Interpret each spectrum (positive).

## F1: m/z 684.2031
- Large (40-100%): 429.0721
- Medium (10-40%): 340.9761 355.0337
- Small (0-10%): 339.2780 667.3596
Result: Reads as siloxane background ion. This scan alone may not settle the call. Retention 1310 s.

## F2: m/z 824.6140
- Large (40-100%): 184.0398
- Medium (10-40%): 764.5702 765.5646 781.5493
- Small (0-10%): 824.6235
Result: Tentative composition C47H87NO8P+. This scan alone may not settle the call. Retention 1293 s.
Peak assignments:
  824.6235 C47H87NO8P+ precursor
  765.5646 C44H80NO7P+•
  764.5702 C45H81O7P+•
  184.0398 C11H6NO2+

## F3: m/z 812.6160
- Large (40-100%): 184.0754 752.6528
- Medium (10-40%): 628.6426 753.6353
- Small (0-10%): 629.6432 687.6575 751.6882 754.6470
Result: Tentative composition C46H87NO8P+. Much of the strong signal is not assigned to this ion. Retention 1315 s.

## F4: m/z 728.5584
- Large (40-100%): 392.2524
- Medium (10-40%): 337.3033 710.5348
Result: Tentative composition C41H79NO7P+. This scan alone may not settle the call. Retention 1324 s.

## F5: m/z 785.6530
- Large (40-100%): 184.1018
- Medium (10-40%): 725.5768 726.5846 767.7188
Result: Likely the lipid SM 40:2;O2 (C45H89N2O6P, [M+H]+). This scan alone may not settle the call. Retention 1316 s.

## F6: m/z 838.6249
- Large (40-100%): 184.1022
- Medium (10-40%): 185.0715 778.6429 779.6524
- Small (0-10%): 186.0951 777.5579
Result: Tentative composition C48H87NO8P+. The selected precursor is its M+2 isotope peak. Retention 1282 s.

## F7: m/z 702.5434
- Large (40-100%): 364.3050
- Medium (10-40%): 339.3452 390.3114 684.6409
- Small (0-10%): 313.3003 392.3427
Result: Tentative composition C39H77NO7P+. This scan alone may not settle the call. Retention 1307 s.

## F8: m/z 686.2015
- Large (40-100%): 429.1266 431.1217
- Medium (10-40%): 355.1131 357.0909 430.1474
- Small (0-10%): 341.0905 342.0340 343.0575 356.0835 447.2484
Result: Reads as siloxane background ion. This scan alone may not settle the call. Retention 1303 s.

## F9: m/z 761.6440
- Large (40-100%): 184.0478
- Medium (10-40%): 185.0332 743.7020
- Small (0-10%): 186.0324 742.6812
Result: Tentative composition C43H88N2O6P+. The selected precursor is its M+2 isotope peak. Retention 1331 s.

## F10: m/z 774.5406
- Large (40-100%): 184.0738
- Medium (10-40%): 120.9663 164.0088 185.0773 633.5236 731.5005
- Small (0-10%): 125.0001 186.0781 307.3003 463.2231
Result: Tentative composition C43H78NNaO7P+. Class: Glycerophospholipids. This scan alone may not settle the call. Retention 1313 s.
Peak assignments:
  731.5005 C41H73NaO7P+ (C2H5N lost)
  463.2231 C23H37NaO6P+
  307.3003 C21H39O+
  164.0088 C2H8NNaO4P+

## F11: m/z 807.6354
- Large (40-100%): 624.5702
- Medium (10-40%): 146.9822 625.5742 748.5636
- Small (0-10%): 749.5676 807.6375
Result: Tentatively the lipid SM 40:2;O2 (C45H89N2O6P, [M+Na]+). Retention 1334 s.
Peak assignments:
  807.6375 C45H89N2NaO6P+ precursor
  748.5636 C42H80NNaO6P+ (C3H9N lost)
  146.9822 C2H5NaO4P+

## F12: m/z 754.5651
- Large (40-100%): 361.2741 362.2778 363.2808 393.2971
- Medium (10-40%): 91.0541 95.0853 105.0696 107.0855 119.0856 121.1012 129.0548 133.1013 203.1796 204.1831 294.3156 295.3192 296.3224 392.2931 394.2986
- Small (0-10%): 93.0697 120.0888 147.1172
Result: By mass alone: 147.1172 C11H15+, 133.1013 C10H13+, 129.0548 C6H9O3+, 121.1012 C9H13+, 119.0856 C9H11+, 107.0855 C8H11+, 105.0696 C8H9+, 95.0853 C7H11+, 93.0697 C7H9+, 91.0541 C7H7+. Possible markers: 91.0541 (benzyl or tropylium). No confident formula. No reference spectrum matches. Retention 1312 s.

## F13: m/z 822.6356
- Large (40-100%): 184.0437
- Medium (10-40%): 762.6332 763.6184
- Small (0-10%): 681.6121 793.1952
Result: Tentative composition C48H89NO7P+. This scan alone may not settle the call. Retention 1335 s.

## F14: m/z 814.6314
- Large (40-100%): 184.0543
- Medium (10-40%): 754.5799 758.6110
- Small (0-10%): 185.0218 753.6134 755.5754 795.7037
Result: Ion formula C46H89NO8P+; adduct and structure open. This scan alone may not settle the call. Much of the strong signal is not assigned to this ion. Retention 1324 s.

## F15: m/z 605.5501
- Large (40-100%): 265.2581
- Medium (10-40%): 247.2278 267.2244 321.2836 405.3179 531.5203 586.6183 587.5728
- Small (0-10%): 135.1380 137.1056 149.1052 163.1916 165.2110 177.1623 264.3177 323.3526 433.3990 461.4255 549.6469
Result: Tentative composition C39H73O4+. Retention 1341 s.

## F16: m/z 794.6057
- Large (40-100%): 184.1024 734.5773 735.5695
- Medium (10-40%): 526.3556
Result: Ion formula C46H85NO7P+; adduct and structure open. This scan alone may not settle the call. Retention 1295 s.

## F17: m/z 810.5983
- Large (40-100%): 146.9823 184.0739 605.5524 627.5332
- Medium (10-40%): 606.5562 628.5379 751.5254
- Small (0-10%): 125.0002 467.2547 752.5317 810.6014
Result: Ion formula C44H86NNaO8P+; adduct and structure open. This scan alone may not settle the call. Retention 1317 s.
Peak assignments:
  810.6014 C44H86NNaO8P+ precursor
  751.5254 C41H77NaO8P+ (C3H9N lost)
  605.5524 C39H73O4+
  467.2547 C23H41NaO6P+
  146.9823 C2H5NaO4P+

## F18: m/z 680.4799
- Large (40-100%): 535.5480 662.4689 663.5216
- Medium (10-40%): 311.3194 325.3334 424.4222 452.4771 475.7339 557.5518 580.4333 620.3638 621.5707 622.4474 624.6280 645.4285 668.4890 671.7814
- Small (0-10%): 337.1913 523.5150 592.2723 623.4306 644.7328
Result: Tentative composition C42H67NO4P+. This ion alone may not settle the call. Retention 1270 s.

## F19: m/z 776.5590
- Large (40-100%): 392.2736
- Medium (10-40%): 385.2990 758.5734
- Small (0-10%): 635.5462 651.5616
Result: Tentative composition C45H79NO7P+. This scan alone may not settle the call. Retention 1288 s.

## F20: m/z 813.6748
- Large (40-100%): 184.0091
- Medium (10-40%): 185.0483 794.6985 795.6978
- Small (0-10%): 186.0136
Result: Tentative composition C47H92N2O6P+. The selected precursor is its M+2 isotope peak. Retention 1339 s.

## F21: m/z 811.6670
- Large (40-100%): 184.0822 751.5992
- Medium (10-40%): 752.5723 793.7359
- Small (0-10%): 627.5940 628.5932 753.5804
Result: Tentative composition C47H92N2O6P+. This scan alone may not settle the call. Retention 1326 s.

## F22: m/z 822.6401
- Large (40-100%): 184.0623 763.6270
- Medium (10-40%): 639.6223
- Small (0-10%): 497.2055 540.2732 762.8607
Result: Tentative composition C48H89NO7P+. This scan alone may not settle the call. Retention 1300 s.
Peak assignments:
  763.6270 C46H86NO5P+•

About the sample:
MS platform: LTQ Velos ETD
Sample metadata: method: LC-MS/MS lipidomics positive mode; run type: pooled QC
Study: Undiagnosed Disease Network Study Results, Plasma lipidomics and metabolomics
